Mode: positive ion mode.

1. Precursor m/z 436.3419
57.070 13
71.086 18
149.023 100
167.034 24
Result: C26H46NO4+; most likely C26H42O4 as [M+NH4]+. No structure assigned. Class: Benzene and substituted derivatives. Retention 190 s.
Peaks:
- 167.034 C8H7O4+
- 149.023 C8H5O3+
- 71.086 C5H11+
- 57.070 C4H9+
Possible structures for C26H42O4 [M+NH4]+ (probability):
- Dinonyl phthalate, CCCCCCCCCOC(=O)c1ccccc1C(=O)OCCCCCCCCC 0.11
- Octyl decyl phthalate, CCCCCCCCCCOC(=O)c1ccccc1C(=O)OCCCCCCCC 0.05
- 1-O-heptyl 2-O-undecyl benzene-1,2-dicarboxylate, CCCCCCCCCCCOC(=O)c1ccccc1C(=O)OCCCCCCC 0.04
- bis(2-ethylheptyl) benzene-1,2-dicarboxylate, CCCCCC(CC)COC(=O)c1ccccc1C(=O)OCC(CC)CCCCC 0.03
- something else 0.77

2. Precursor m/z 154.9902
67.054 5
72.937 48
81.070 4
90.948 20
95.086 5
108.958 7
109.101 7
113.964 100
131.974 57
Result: Likely inorganic or metal-containing ion. Retention 177 s.

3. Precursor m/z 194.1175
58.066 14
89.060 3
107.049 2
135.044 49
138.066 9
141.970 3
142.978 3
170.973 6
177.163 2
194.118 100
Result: [M]+ of C11H16NO2; best candidate, uncertain: (4-carboxyphenyl)methyl-trimethylazanium, C[N+](C)(C)Cc1ccc(C(=O)O)cc1. Retention 186 s.
Peaks:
- 194.118 precursor
- 135.044 C8H7O2+ (C3H9N lost)
- 107.049 C7H7O+ (C4H9NO lost)
- 58.066 C3H8N+ (C8H8O2 lost)
Possible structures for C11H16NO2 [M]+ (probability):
- (4-carboxyphenyl)methyl-trimethylazanium, C[N+](C)(C)Cc1ccc(C(=O)O)cc1 0.55
- (3-carboxyphenyl)methyl-trimethylazanium, C[N+](C)(C)Cc1cccc(C(=O)O)c1 0.06
- something else 0.39

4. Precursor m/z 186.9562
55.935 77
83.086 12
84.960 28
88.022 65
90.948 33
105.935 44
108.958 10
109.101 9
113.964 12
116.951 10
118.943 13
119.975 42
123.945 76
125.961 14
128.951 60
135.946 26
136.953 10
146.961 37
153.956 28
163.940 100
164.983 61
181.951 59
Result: Likely inorganic or metal-containing ion. Retention 180 s.

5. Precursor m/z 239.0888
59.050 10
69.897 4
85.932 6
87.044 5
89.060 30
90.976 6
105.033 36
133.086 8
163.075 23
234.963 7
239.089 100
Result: Best ion formula, uncertain: C10H16NaO5+. This ion alone may not settle the call. Retention 180 s.
Peaks:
- 239.089 precursor
- 163.075 C10H11O2+ (H5NaO3 lost)
- 133.086 C6H13O3+ (C4H3NaO2 lost)
- 105.033 C7H5O+ (C3H11NaO4 lost)
- 89.060 C4H9O2+ (C6H7NaO3 lost)
- 87.044 C4H7O2+ (C6H9NaO3 lost)
- 59.050 C3H7O+ (C7H9NaO4 lost)

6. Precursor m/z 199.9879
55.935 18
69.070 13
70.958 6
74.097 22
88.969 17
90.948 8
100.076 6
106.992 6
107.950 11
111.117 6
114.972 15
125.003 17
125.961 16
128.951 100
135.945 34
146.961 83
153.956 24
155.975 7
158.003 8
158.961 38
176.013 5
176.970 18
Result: Likely inorganic or metal-containing ion. Retention 200 s.

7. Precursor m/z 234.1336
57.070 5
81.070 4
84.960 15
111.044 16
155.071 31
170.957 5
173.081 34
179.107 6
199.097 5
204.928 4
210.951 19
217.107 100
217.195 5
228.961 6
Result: [M+NH4]+ of C10H16O5; probably Lactone G (AA-DEG), O=C1CCCCC(=O)OCCOCCO1 or a near isomer. Retention 197 s.
Peaks:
- 217.107 C10H17O5+ (NH3 lost)
- 199.097 C10H15O4+ (H2O + NH3 lost)
- 173.081 C8H13O4+ (C2H7NO lost)
- 155.071 C8H11O3+ (C2H9NO2 lost)
- 111.044 C6H7O2+ (C4H13NO3 lost)
- 81.070 C6H9+ (C4H11NO5 lost)
- 57.070 C4H9+ (C6H11NO5 lost)
Possible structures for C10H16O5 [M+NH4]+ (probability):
- Lactone G (AA-DEG), O=C1CCCCC(=O)OCCOCCO1 0.30
- something else 0.70

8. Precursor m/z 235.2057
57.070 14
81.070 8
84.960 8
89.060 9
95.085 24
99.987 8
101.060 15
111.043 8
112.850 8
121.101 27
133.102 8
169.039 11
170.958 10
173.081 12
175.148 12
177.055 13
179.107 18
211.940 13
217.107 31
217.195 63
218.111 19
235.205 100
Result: Best ion formula, uncertain: C16H27O+. Retention 180 s.

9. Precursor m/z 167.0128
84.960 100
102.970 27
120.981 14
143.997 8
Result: Likely inorganic or metal-containing ion. Retention 188 s.

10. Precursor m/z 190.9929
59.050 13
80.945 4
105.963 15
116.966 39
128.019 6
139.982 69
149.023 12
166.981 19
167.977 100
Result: Likely inorganic or metal-containing ion. Retention 182 s.

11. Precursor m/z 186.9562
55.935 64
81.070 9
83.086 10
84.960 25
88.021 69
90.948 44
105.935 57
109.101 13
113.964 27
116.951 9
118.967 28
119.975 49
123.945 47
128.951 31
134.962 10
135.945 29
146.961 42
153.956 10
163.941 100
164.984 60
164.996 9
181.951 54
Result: Likely inorganic or metal-containing ion. Retention 197 s.

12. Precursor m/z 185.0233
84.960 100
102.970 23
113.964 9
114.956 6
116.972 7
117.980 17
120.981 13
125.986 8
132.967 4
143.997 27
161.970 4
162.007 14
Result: Likely inorganic or metal-containing ion. Retention 181 s.

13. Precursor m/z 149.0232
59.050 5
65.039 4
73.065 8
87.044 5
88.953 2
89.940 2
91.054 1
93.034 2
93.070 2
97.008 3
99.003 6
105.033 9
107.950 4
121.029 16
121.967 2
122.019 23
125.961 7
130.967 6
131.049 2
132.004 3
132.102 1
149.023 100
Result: Best ion formula, uncertain: C8H5O3+. May be an in-source fragment. Retention 190 s.

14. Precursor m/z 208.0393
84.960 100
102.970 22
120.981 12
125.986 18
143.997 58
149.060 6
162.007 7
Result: Reads as calcium adduct ion (CaC7H10N3O2+). Retention 199 s.

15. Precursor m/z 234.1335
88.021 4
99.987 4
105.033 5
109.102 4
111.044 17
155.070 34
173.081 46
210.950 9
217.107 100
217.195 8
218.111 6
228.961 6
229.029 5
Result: [M+NH4]+ of C10H16O5; probably Lactone G (AA-DEG), O=C1CCCCC(=O)OCCOCCO1 or a near isomer. Retention 180 s.
Peaks:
- 217.107 C10H17O5+ (NH3 lost)
- 173.081 C8H13O4+ (C2H7NO lost)
- 155.070 C8H11O3+ (C2H9NO2 lost)
- 111.044 C6H7O2+ (C4H13NO3 lost)
- 109.102 C8H13+ (C2H7NO5 lost)
- 105.033 C7H5O+ (C3H15NO4 lost)
Possible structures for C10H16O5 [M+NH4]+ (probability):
- Lactone G (AA-DEG), O=C1CCCCC(=O)OCCOCCO1 0.41
- something else 0.59

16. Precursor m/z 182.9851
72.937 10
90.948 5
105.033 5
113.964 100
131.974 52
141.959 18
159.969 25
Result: Likely inorganic or metal-containing ion. Retention 196 s.

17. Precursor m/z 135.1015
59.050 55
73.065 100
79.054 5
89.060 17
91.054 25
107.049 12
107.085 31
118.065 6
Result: [M+H]+ of C6H14O3; a weak lead is 2-(2-Ethoxyethoxy)ethanol, CCOCCOCCO or something close to it. Class: Organooxygen compounds. Retention 188 s.
Peaks:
- 89.060 C4H9O2+ (C2H6O lost)
- 73.065 C4H9O+ (C2H6O2 lost)
- 59.050 C3H7O+ (C3H8O2 lost)
Possible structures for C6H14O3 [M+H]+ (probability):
- 2-(2-Ethoxyethoxy)ethanol, CCOCCOCCO 0.44
- something else 0.56

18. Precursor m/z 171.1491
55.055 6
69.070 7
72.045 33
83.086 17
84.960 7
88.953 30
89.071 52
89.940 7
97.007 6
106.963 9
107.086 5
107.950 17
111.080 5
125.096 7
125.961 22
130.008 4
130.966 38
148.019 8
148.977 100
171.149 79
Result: Best ion formula, uncertain: C9H19N2O+. Some main peaks are unassigned, so the spectrum may be mixed. Retention 186 s.

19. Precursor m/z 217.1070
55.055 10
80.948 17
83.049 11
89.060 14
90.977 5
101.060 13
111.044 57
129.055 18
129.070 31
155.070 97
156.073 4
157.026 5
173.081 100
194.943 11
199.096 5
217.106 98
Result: [M+H]+ of C10H16O5; a weak lead is Lactone G (AA-DEG), O=C1CCCCC(=O)OCCOCCO1 or something close to it. Retention 187 s.
Peaks:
- 217.106 precursor
- 199.096 C10H15O4+ (H2O lost)
- 173.081 C8H13O4+ (C2H4O lost)
- 155.070 C8H11O3+ (C2H6O2 lost)
- 129.055 C6H9O3+ (C4H8O2 lost)
- 111.044 C6H7O2+ (C4H10O3 lost)
- 101.060 C5H9O2+ (C5H8O3 lost)
- 89.060 C4H9O2+ (C6H8O3 lost)
- 83.049 C5H7O+ (C5H10O4 lost)
- 55.055 C4H7+ (C6H10O5 lost)
Possible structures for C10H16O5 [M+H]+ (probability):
- Lactone G (AA-DEG), O=C1CCCCC(=O)OCCOCCO1 0.44
- something else 0.56

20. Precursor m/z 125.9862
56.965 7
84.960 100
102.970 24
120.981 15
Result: Reads as calcium adduct ion (CaC3H4NO2+). Retention 189 s.

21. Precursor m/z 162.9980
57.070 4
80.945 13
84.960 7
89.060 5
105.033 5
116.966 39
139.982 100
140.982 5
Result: Likely inorganic or metal-containing ion. Retention 189 s.

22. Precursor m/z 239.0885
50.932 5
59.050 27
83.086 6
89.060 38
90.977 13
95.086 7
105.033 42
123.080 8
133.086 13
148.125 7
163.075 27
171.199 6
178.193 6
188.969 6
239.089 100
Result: Best ion formula, uncertain: C10H16NaO5+. This ion alone may not settle the call. Retention 195 s.
Peaks:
- 239.089 precursor
- 163.075 C10H11O2+ (H5NaO3 lost)
- 133.086 C6H13O3+ (C4H3NaO2 lost)
- 123.080 C8H11O+ (C2H5NaO4 lost)
- 105.033 C7H5O+ (C3H11NaO4 lost)
- 95.086 C7H11+ (C3H5NaO5 lost)
- 89.060 C4H9O2+ (C6H7NaO3 lost)
- 83.086 C6H11+ (C4H5NaO5 lost)
- 59.050 C3H7O+ (C7H9NaO4 lost)

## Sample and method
Instrument: Q Exactive
Run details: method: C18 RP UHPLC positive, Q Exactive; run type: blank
Data set: Neurogerm Core buffer-stored samples.
